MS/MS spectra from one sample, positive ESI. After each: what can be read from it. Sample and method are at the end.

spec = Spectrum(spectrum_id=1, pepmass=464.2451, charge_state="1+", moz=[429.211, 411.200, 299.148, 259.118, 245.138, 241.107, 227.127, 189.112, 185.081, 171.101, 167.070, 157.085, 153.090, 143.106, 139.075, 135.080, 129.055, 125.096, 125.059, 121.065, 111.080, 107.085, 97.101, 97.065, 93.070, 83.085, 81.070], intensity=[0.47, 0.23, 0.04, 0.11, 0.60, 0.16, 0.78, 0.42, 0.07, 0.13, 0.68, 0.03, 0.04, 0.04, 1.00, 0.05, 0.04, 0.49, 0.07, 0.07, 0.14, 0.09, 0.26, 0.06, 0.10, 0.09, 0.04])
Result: Low-mass fragments fit 125.059 C7H9O2+, 121.065 C8H9O+, 111.080 C7H11O+, 107.085 C8H11+, 97.101 C7H13+, 97.065 C6H9O+, 93.070 C7H9+, 83.085 C6H11+. Formula candidates: C25H38NO5S+ (score 0.29, explains 85%). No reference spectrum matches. Observed at 3.8 min.

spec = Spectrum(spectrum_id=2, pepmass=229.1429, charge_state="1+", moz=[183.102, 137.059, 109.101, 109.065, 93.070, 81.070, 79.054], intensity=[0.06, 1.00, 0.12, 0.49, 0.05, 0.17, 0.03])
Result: Likely formula C12H20O4 ([M+H]+, ion C12H21O4+). Much of the strong signal is not assigned to this ion. Observed at 3.8 min.

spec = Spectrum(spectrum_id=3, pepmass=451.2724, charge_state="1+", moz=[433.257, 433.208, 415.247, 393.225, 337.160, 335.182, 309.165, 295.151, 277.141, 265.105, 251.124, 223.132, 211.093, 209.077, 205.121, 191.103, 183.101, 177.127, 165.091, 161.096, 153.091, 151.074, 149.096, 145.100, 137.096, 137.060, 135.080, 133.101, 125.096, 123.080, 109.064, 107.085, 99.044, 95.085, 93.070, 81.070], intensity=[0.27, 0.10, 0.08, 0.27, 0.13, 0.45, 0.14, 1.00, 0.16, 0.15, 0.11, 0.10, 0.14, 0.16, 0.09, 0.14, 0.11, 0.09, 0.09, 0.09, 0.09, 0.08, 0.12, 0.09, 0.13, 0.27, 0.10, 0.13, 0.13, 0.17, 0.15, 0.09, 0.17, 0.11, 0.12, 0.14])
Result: Low-mass fragments fit 165.091 C10H13O2+, 149.096 C10H13O+, 145.100 C11H13+, 137.096 C9H13O+, 137.060 C8H9O2+, 133.101 C10H13+, 123.080 C8H11O+, 109.064 C7H9O+, 107.085 C8H11+, 99.044 C5H7O2+, 95.085 C7H11+, 93.070 C7H9+, 81.070 C6H9+. Formula: undetermined. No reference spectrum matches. Observed at 3.8 min.

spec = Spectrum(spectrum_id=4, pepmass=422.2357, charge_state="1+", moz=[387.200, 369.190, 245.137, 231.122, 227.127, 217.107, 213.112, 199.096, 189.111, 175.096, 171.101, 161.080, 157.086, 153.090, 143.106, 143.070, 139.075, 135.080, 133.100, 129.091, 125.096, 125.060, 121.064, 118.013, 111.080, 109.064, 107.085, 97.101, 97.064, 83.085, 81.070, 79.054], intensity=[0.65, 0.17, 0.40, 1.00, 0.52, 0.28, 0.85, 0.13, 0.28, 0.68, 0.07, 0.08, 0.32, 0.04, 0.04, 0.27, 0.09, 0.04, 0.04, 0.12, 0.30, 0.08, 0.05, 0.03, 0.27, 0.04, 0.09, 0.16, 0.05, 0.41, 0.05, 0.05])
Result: Ion formula probably C19H36NO9+. Observed at 3.8 min.
Annotated peaks: m/z 387.200 C19H31O8+; m/z 369.190 C19H29O7+; m/z 245.137 C12H21O5+; m/z 231.122 C11H19O5+; m/z 227.127 C12H19O4+; m/z 217.107 C10H17O5+; m/z 213.112 C11H17O4+; m/z 199.096 C10H15O4+; m/z 189.111 C9H17O4+; m/z 175.096 C8H15O4+; m/z 171.101 C9H15O3+; m/z 161.080 C7H13O4+; m/z 157.086 C8H13O3+; m/z 153.090 C9H13O2+; m/z 143.106 C8H15O2+; m/z 143.070 C7H11O3+; m/z 139.075 C8H11O2+; m/z 129.091 C7H13O2+; m/z 125.060 C7H9O2+; m/z 121.064 C8H9O+; m/z 111.080 C7H11O+; m/z 107.085 C8H11+; m/z 97.101 C7H13+; m/z 97.064 C6H9O+; m/z 83.085 C6H11+; m/z 81.070 C6H9+; m/z 79.054 C6H7+

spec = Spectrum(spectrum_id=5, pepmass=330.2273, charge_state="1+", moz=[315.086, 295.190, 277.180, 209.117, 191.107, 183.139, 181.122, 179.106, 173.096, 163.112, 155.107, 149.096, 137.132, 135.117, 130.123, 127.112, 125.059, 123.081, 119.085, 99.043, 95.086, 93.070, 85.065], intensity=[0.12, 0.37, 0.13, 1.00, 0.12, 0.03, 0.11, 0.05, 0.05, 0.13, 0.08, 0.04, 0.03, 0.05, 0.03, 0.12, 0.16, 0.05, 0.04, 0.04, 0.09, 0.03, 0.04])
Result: Likely formula C17H28O5 ([M+NH4]+, ion C17H32NO5+). Much of the strong signal is not assigned to this ion. Observed at 3.8 min.

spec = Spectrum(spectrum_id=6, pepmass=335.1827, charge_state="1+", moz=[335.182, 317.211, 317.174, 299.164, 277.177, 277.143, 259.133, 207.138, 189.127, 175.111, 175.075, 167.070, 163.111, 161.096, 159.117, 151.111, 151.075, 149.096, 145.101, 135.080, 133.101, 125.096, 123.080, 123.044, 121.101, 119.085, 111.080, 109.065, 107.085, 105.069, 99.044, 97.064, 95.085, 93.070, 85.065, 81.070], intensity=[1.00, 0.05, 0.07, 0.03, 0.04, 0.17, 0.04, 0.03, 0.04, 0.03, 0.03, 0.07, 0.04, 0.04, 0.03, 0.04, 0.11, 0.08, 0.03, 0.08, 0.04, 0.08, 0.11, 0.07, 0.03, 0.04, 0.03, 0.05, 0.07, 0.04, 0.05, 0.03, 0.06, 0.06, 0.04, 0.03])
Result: Ion formula probably C17H28NaO5+. This scan alone may not settle the call. Observed at 3.9 min.
Annotated peaks: m/z 335.182 C17H28NaO5+ precursor; m/z 277.177 C15H26NaO3+; m/z 207.138 C13H19O2+; m/z 189.127 C13H17O+; m/z 175.111 C12H15O+; m/z 175.075 C11H11O2+; m/z 167.070 C9H11O3+; m/z 163.111 C11H15O+; m/z 161.096 C11H13O+; m/z 159.117 C12H15+; m/z 151.111 C10H15O+; m/z 151.075 C9H11O2+; m/z 149.096 C10H13O+; m/z 145.101 C11H13+; m/z 133.101 C10H13+; m/z 123.080 C8H11O+; m/z 123.044 C7H7O2+; m/z 121.101 C9H13+; m/z 119.085 C9H11+; m/z 111.080 C7H11O+; m/z 109.065 C7H9O+; m/z 107.085 C8H11+; m/z 105.069 C8H9+; m/z 99.044 C5H7O2+; m/z 97.064 C6H9O+; m/z 95.085 C7H11+; m/z 93.070 C7H9+; m/z 85.065 C5H9O+; m/z 81.070 C6H9+

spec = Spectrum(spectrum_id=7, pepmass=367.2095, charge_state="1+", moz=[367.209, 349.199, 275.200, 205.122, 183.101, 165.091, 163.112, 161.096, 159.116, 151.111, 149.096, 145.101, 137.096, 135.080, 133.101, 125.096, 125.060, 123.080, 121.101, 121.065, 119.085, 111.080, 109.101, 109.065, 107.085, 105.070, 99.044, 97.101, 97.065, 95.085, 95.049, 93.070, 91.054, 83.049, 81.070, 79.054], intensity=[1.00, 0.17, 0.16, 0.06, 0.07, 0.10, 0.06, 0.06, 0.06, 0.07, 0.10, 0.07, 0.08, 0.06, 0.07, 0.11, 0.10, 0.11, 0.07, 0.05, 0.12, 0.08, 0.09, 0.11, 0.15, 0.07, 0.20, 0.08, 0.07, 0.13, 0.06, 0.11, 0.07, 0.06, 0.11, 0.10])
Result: Losses from the precursor: H2O to 349.199. Low-mass fragments fit 165.091 C10H13O2+, 163.112 C11H15O+, 159.116 C12H15+, 151.111 C10H15O+, 149.096 C10H13O+, 145.101 C11H13+, 137.096 C9H13O+, 133.101 C10H13+, 125.060 C7H9O2+, 123.080 C8H11O+, 121.101 C9H13+, 121.065 C8H9O+, 119.085 C9H11+, 111.080 C7H11O+, 109.101 C8H13+, 109.065 C7H9O+, 107.085 C8H11+, 105.070 C8H9+, 99.044 C5H7O2+, 97.101 C7H13+, 97.065 C6H9O+, 95.085 C7H11+, 95.049 C6H7O+, 93.070 C7H9+, 91.054 C7H7+, 83.049 C5H7O+, 81.070 C6H9+, 79.054 C6H7+. Formula candidates: C18H32NaO6+ (score 0.10, explains 100%). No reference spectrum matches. Observed at 3.9 min.

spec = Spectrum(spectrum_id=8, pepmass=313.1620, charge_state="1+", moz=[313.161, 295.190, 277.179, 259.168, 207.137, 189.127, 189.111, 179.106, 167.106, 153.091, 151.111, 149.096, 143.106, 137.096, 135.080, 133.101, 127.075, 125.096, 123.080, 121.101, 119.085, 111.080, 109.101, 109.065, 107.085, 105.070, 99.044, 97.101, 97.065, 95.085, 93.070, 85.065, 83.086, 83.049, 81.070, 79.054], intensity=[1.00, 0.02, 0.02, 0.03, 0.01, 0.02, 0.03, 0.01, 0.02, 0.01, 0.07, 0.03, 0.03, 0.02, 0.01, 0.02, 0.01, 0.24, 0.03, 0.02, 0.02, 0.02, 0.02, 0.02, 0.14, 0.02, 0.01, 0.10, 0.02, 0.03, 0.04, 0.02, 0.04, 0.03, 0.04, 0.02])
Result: Low-mass fragments fit 151.111 C10H15O+, 149.096 C10H13O+, 143.106 C8H15O2+, 137.096 C9H13O+, 133.101 C10H13+, 127.075 C7H11O2+, 123.080 C8H11O+, 121.101 C9H13+, 119.085 C9H11+, 111.080 C7H11O+, 109.101 C8H13+, 109.065 C7H9O+, 107.085 C8H11+, 105.070 C8H9+, 97.101 C7H13+, 97.065 C6H9O+, 95.085 C7H11+, 93.070 C7H9+, 85.065 C5H9O+, 83.086 C6H11+, 83.049 C5H7O+, 81.070 C6H9+, 79.054 C6H7+. Formula candidates: C14H26NaO6+ (score 0.09, explains 96%). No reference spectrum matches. Observed at 3.9 min.

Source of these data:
Source given for the study: Homo sapiens
MS platform: Q Exactive
Study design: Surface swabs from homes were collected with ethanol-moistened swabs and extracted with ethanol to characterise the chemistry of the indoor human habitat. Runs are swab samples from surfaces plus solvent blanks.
Setting: house
Material: surface swab
Extract: ethanol
Dataset: Homechem LCMS data
